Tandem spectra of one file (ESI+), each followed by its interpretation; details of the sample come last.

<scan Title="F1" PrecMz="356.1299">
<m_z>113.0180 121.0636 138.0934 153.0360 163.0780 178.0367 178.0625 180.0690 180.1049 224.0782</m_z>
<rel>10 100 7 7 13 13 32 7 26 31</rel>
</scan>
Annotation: Ion formula probably C16H22NO8+. This scan alone may not settle the call. Confidence 0.65. tR 0.9 min.
Fragment ions: 121.0636 = C8H9O+

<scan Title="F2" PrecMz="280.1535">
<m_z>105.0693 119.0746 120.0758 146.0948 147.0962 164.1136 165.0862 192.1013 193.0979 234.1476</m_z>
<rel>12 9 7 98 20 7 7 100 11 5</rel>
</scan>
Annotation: The ion is C15H22NO4+. Class: Carboxylic acids and derivatives. This scan alone may not settle the call. Confidence 0.96. tR 3.3 min.
Fragment ions: 105.0693 = C8H9+ (C7H13NO4 lost); 146.0948 = C10H12N+ (C5H10O4 lost); 192.1013 = C11H14NO2+ (C4H8O2 lost); 234.1476 = C14H20NO2+ (CH2O2 lost)

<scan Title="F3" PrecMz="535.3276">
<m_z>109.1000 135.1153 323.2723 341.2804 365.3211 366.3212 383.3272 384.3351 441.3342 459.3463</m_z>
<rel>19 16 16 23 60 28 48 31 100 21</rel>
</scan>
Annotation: Ion formula probably C30H47O8+. Confidence 0.54. tR 5.5 min.
Fragment ions: 109.1000 = C8H13+; 135.1153 = C10H15+; 323.2723 = C24H35+; 341.2804 = C24H37O+ (C6H10O7 lost); 365.3211 = C27H41+ (C3H6O8 lost); 383.3272 = C27H43O+ (C3H4O7 lost)

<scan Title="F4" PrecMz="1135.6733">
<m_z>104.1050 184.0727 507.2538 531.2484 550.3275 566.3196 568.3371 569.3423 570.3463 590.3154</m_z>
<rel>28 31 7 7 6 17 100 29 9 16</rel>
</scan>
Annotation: The ion is C60H101N2O14P2+. Much of the strong signal is not assigned to this ion. tR 5.8 min.

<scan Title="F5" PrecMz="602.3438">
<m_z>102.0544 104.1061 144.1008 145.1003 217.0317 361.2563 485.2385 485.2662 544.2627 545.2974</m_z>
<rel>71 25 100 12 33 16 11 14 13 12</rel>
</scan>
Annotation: Low-mass fragments fit 145.1003 C11H13+, 104.1061 C5H14NO+, 102.0544 C4H8NO2+. No confident formula. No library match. tR 6.1 min.

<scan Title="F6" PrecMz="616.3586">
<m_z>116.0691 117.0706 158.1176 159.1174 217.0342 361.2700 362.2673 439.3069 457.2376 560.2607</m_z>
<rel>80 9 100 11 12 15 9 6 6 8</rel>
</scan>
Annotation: Probably PC 21:1;O, C29H56NO9P, as [M+Na]+. This scan alone may not settle the call. Confidence 0.88. tR 6.2 min.
Fragment ions: 116.0691 = C5H10NO2+; 158.1176 = C8H16NO2+; 159.1174 = C12H15+

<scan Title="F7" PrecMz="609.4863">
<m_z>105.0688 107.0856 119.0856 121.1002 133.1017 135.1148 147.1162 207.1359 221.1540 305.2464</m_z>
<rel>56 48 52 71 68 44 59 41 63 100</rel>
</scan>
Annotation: Ion formula probably C40H65O4+. Confidence 0.80. tR 7.2 min.
Fragment ions: 105.0688 = C8H9+; 107.0856 = C8H11+; 119.0856 = C9H11+; 121.1002 = C9H13+; 133.1017 = C10H13+; 135.1148 = C10H15+; 147.1162 = C11H15+; 207.1359 = C13H19O2+; 221.1540 = C14H21O2+; 305.2464 = C20H33O2+

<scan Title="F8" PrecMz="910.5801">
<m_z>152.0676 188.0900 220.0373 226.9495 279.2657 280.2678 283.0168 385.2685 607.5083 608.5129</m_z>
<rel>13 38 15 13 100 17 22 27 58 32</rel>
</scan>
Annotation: Tentatively CCC=CCC=CCC=CCC=CCC=CCC=CCCC(=O)OC(COC=CCCCCCCCCCCCCCC)COP(=O)(O)OCCNCC1(O)OCC(O)C(O)C1O or a related isomer (C49H84NO12P, [M+H]+). Confidence 0.54. tR 8.6 min.
Possible structures for C49H84NO12P [M+H]+ (probability): CCC=CCC=CCC=CCC=CCC=CCC=CCCC(=O)OC(COC=CCCCCCCCCCCCCCC)COP(=O)(O)OCCNCC1(O)OCC(O)C(O)C1O (54%); not listed (46%)
Fragment ions: 188.0900 = C8H14NO4+; 279.2657 = C19H35O+; 608.5129 = C37H71NO3P+

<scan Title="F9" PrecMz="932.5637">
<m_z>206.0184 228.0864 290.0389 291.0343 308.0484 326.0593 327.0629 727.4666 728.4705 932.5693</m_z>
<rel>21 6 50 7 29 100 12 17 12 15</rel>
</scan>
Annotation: Ion formula probably C49H84NNaO12P+. Class: Glycerophospholipids. Confidence 0.69. tR 8.7 min.
Possible structures for C49H84NO12P [M+Na]+ (probability): CCC=CCC=CCC=CCC=CCC=CCC=CCCC(=O)OC(COC=CCCCCCCCCCCCCCC)COP(=O)(O)OCCNCC1(O)OCC(O)C(O)C1O (45%); not listed (55%)
Fragment ions: 228.0864 = C10H14NO5+

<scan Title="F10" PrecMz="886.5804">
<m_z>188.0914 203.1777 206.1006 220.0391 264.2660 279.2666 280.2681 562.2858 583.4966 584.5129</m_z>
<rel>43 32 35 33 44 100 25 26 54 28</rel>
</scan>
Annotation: Ion formula probably C47H85NO12P+. Another ion of the same compound would help confirm this. Confidence 0.59. tR 8.8 min.
Fragment ions: 188.0914 = C8H14NO4+; 203.1777 = C15H23+; 206.1006 = C8H16NO5+; 264.2660 = C18H34N+; 279.2666 = C19H35O+; 584.5129 = C35H71NO3P+

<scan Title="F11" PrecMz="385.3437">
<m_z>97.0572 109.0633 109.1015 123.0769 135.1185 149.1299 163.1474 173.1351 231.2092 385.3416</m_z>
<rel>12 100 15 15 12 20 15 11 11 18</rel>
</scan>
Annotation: Ion formula probably C27H45O+. Confidence 0.84. tR 9.2 min.
Fragment ions: 109.0633 = C7H9O+; 109.1015 = C8H13+; 163.1474 = C12H19+; 231.2092 = C17H27+ (C10H18O lost); 385.3416 = precursor

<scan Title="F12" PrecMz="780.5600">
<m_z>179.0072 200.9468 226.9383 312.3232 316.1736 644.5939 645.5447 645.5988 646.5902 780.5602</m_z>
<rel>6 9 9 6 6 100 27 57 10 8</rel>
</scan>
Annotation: Ion formula probably C44H79NO8P+. This scan alone may not settle the call. Confidence 0.72. tR 11.5 min.
Fragment ions: 312.3232 = C20H42NO+; 644.5939 = C42H78NO3+ (C2HO5P lost); 645.5447 = C41H73O5+ (C3H6NO3P lost)

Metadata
Source given for the study: animalia
Mass spectrometer: maXis
Preparation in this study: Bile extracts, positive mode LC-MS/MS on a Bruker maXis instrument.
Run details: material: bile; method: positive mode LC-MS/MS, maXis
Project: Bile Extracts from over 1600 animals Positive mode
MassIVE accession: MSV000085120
